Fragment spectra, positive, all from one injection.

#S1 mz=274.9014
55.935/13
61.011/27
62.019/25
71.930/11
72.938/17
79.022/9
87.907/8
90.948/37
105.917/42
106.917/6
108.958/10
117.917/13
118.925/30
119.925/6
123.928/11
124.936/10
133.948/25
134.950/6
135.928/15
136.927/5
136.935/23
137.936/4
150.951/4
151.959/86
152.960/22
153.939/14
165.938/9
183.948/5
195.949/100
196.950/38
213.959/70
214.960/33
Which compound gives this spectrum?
Reads as inorganic or metal-containing ion. Observed at 0.3 min.

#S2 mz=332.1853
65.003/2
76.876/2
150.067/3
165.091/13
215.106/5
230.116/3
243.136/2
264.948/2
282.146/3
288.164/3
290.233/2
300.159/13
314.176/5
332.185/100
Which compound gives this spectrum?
Fragments: 300.159 C18H22NO3+, 165.091 C10H13O2+. Ion formula probably C19H26NO4+. Observed at 1.1 min.

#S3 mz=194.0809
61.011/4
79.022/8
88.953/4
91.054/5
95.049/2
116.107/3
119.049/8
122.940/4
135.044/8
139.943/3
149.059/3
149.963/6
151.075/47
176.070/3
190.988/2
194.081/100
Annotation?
Peaks explained: 151.075 C9H11O2+, 119.049 C8H7O+. Ion formula probably C10H12NO3+. Observed at 1.1 min.

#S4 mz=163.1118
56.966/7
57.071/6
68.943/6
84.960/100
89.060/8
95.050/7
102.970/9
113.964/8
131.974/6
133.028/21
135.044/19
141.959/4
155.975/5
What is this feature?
Ion formula probably C11H15O+. The call may need more than this one scan. Observed at 0.2 min.

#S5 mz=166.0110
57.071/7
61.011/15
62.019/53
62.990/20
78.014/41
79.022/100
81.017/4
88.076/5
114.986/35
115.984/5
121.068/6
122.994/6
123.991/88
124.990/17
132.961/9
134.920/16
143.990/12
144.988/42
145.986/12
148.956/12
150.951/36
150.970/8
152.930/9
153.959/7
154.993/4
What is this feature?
No annotation. Observed at 1.0 min.

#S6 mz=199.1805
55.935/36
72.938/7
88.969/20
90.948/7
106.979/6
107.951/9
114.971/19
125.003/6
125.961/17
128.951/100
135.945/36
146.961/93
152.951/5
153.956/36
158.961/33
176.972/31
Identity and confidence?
Reads as inorganic or metal-containing ion. Observed at 0.2 min.

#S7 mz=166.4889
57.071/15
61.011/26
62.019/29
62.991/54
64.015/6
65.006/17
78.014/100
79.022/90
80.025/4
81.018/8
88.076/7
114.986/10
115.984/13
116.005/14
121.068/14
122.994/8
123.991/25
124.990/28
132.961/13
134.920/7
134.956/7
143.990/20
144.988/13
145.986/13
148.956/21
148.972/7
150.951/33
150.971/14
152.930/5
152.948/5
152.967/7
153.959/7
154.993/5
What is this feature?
No annotation. Observed at 0.9 min.

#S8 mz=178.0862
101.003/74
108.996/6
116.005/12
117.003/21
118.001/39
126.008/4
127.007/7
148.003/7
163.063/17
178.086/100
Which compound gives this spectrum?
Ion formula probably C10H12NO2+. Observed at 0.6 min.

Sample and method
MS platform: LTQ Orbitrap
Preparation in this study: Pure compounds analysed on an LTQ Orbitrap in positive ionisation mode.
Material: pure plant-derived natural compound
Method: LTQ Orbitrap, positive mode
Run type: standard
Study: MSMS-Chooser-[PF021361-STds]
MassIVE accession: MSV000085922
